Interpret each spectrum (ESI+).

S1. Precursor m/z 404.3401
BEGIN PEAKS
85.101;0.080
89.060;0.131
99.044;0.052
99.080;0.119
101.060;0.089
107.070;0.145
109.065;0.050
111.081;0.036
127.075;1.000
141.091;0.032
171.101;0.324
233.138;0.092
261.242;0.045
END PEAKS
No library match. No confident formula. Fragments with one fitting formula: 171.101 C9H15O3+, 127.075 C7H11O2+, 107.070 C4H11O3+, 101.060 C5H9O2+, 99.080 C6H11O+, 99.044 C5H7O2+, 89.060 C4H9O2+, 85.101 C6H13+. RT = 6.5 min

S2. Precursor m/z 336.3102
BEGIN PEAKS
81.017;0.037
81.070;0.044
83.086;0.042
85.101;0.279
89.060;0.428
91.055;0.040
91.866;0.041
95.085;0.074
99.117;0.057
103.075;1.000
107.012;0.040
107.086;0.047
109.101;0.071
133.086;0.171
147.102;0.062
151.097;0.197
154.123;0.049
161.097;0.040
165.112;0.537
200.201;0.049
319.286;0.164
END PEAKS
Peaks explained: 165.112 C7H17O4+, 103.075 C5H11O2+, 85.101 C6H13+. [M+NH4]+ of C18H38O4; probably 1-[2-[2-(2-methoxyethoxy)ethoxy]ethoxy]undecane, CCCCCCCCCCCOCCOCCOCCOC or a near isomer. Likely class: Organooxygen compounds. Confidence 0.71. RT = 6.4 min.
Possible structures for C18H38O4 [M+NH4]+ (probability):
1-[2-[2-(2-methoxyethoxy)ethoxy]ethoxy]undecane, CCCCCCCCCCCOCCOCCOCCOC 0.71
none of these 0.29

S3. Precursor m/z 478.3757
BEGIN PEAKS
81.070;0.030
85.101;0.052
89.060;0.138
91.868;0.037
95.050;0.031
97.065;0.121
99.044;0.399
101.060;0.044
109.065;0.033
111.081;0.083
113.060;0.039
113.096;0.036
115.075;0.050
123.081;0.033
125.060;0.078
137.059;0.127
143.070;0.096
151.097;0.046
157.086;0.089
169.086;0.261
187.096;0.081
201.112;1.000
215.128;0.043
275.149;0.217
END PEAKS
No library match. No confident formula. Fragments with one fitting formula: 169.086 C9H13O3+, 157.086 C8H13O3+, 143.070 C7H11O3+, 125.060 C7H9O2+, 111.081 C7H11O+, 99.044 C5H7O2+, 97.065 C6H9O+, 89.060 C4H9O2+. RT = 6.5 min

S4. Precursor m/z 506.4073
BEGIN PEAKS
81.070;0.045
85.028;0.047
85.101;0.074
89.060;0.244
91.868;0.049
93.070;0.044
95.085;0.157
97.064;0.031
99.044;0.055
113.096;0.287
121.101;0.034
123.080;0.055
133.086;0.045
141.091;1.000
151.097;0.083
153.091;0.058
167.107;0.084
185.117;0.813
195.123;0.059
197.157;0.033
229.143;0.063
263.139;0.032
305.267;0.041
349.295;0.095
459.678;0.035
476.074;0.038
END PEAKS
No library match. No confident formula. Fragments with one fitting formula: 167.107 C10H15O2+, 141.091 C8H13O2+, 123.080 C8H11O+, 113.096 C7H13O+, 99.044 C5H7O2+, 95.085 C7H11+, 89.060 C4H9O2+, 85.101 C6H13+. RT = 6.6 min

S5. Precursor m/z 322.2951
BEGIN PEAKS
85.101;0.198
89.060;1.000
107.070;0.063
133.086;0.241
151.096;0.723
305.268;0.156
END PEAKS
Peaks explained: 305.268 C17H37O4+, 151.096 C6H15O4+, 107.070 C4H11O3+, 85.101 C6H13+. [M+NH4]+ of C17H36O4; a weak lead is 2-[2-(2-undecoxyethoxy)ethoxy]ethanol, CCCCCCCCCCCOCCOCCOCCO or something close to it. Likely class: Organooxygen compounds. Confidence 0.69. RT = 6.6 min.
Possible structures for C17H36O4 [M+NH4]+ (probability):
2-[2-(2-undecoxyethoxy)ethoxy]ethanol, CCCCCCCCCCCOCCOCCOCCO 0.69
2-[2-[2-(9-methyldecoxy)ethoxy]ethoxy]ethanol, CC(C)CCCCCCCCOCCOCCOCCO 0.07
none of these 0.24

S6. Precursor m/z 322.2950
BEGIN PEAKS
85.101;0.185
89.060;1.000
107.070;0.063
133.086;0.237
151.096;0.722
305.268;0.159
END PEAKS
[M+NH4]+ of C17H36O4; a weak lead is 2-[2-(2-undecoxyethoxy)ethoxy]ethanol, CCCCCCCCCCCOCCOCCOCCO or something close to it. Likely class: Organooxygen compounds. Confidence 0.69. RT = 6.4 min.
Possible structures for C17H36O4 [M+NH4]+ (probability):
2-[2-(2-undecoxyethoxy)ethoxy]ethanol, CCCCCCCCCCCOCCOCCOCCO 0.69
2-[2-[2-(9-methyldecoxy)ethoxy]ethoxy]ethanol, CC(C)CCCCCCCCOCCOCCOCCO 0.07
none of these 0.24

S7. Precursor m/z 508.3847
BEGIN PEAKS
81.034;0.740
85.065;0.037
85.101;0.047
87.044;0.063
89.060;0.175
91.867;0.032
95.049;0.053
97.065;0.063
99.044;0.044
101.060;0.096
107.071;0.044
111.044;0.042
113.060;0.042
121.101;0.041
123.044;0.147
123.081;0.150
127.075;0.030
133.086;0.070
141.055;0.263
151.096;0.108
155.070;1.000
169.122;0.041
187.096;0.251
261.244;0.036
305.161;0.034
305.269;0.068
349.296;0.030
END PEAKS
Best ion formula, uncertain: C26H54NO8+. Another ion of the same compound would help confirm this. Confidence 0.59. RT = 6.4 min

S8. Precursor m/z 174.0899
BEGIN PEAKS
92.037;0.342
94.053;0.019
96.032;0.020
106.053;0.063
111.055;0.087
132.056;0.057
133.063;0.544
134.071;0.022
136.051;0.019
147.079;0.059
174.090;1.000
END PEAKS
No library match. No confident formula. Neutral losses: HCN to 147.079. Fragments with one fitting formula: 132.056 C7H6N3+. RT = 6.5 min

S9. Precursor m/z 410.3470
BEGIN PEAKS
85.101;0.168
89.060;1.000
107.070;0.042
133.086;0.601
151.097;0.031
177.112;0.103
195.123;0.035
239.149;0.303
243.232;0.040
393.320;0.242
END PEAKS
Peaks explained: 393.320 C21H45O6+, 239.149 C10H23O6+. [M+NH4]+ of C21H44O6; a weak lead is 2-[2-[2-[2-(2-undecoxyethoxy)ethoxy]ethoxy]ethoxy]ethanol, CCCCCCCCCCCOCCOCCOCCOCCOCCO or something close to it. Likely class: Organooxygen compounds. Confidence 0.66. RT = 6.5 min.
Possible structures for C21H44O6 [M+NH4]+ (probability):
2-[2-[2-[2-(2-undecoxyethoxy)ethoxy]ethoxy]ethoxy]ethanol, CCCCCCCCCCCOCCOCCOCCOCCOCCO 0.66
CC(C)CCCCCCCCOCCOCCOCCOCCOCCO 0.05
none of these 0.29

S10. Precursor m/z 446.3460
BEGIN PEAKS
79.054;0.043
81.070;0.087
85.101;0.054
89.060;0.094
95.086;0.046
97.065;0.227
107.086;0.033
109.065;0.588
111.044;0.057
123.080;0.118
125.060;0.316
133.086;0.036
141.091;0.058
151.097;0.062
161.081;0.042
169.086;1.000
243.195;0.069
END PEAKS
Ion C24H48NO6+, likely [M+NH4]+ of C24H44O6; structure open. A better scan would help confirm this. Confidence 0.77. RT = 6.6 min

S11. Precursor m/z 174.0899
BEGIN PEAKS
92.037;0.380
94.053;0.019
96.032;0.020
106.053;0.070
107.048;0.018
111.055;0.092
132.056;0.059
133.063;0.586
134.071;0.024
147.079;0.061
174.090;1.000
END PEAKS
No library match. No confident formula. Neutral losses: HCN to 147.079. Fragments with one fitting formula: 132.056 C7H6N3+. RT = 6.6 min

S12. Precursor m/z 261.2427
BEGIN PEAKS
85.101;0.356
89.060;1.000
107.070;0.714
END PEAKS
Fragment formulas: 107.070 C4H11O3+, 85.101 C6H13+. [M+H]+ of C15H32O3; a weak lead is 2-(2-undecoxyethoxy)ethanol, CCCCCCCCCCCOCCOCCO or something close to it. Likely class: Organooxygen compounds. Confidence 0.52. RT = 6.5 min.
Possible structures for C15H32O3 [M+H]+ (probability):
2-(2-undecoxyethoxy)ethanol, CCCCCCCCCCCOCCOCCO 0.43
none of these 0.57

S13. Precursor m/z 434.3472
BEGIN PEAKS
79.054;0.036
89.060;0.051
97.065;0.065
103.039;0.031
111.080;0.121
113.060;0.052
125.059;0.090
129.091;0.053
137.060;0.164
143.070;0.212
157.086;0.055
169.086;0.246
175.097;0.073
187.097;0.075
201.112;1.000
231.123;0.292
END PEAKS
Fragment formulas: 231.123 C11H19O5+, 201.112 C10H17O4+. Ion C23H48NO6+, likely [M+NH4]+ of C23H44O6; structure open. Confidence 0.87. RT = 6.6 min

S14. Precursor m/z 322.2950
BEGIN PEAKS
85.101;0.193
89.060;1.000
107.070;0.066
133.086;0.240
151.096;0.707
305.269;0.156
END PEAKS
Fragment formulas: 151.096 C6H15O4+, 85.101 C6H13+. [M+NH4]+ of C17H36O4; a weak lead is 2-[2-(2-undecoxyethoxy)ethoxy]ethanol, CCCCCCCCCCCOCCOCCOCCO or something close to it. Likely class: Organooxygen compounds. Confidence 0.69. RT = 6.5 min.
Possible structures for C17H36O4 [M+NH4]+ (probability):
2-[2-(2-undecoxyethoxy)ethoxy]ethanol, CCCCCCCCCCCOCCOCCOCCO 0.69
2-[2-[2-(9-methyldecoxy)ethoxy]ethoxy]ethanol, CC(C)CCCCCCCCOCCOCCOCCO 0.07
none of these 0.24

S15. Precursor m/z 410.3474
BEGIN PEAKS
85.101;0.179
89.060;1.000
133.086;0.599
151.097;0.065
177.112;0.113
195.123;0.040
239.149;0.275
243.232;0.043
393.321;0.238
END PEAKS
Main product ions: 393.321 C21H45O6+, 239.149 C10H23O6+, 151.097 C6H15O4+, 85.101 C6H13+. [M+NH4]+ of C21H44O6; a weak lead is 2-[2-[2-[2-(2-undecoxyethoxy)ethoxy]ethoxy]ethoxy]ethanol, CCCCCCCCCCCOCCOCCOCCOCCOCCO or something close to it. Likely class: Organooxygen compounds. Confidence 0.66. RT = 6.6 min.
Possible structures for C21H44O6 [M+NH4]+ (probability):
2-[2-[2-[2-(2-undecoxyethoxy)ethoxy]ethoxy]ethoxy]ethanol, CCCCCCCCCCCOCCOCCOCCOCCOCCO 0.66
CC(C)CCCCCCCCOCCOCCOCCOCCOCCO 0.05
none of these 0.29

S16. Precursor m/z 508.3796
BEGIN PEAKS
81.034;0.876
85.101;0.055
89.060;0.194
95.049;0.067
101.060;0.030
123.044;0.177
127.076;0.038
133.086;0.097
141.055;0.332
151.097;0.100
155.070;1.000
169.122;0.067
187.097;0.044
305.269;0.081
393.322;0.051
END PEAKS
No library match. Candidate ion formulas, none certain: C33H50NO3+ 0.24. Fragments with one fitting formula: 155.070 C8H11O3+, 151.097 C6H15O4+, 141.055 C7H9O3+, 133.086 C6H13O3+, 123.044 C7H7O2+, 95.049 C6H7O+, 89.060 C4H9O2+, 81.034 C5H5O+. RT = 6.5 min

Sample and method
Source given for the study: environmental samples
Acquired on: Q Exactive
Method: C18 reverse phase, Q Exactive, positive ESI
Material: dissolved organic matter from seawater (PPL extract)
Extract: solid phase extraction (PPL), methanol
Data set: Lab ETNP 2017 and 2018
Tags: DOM, marine metabolomes
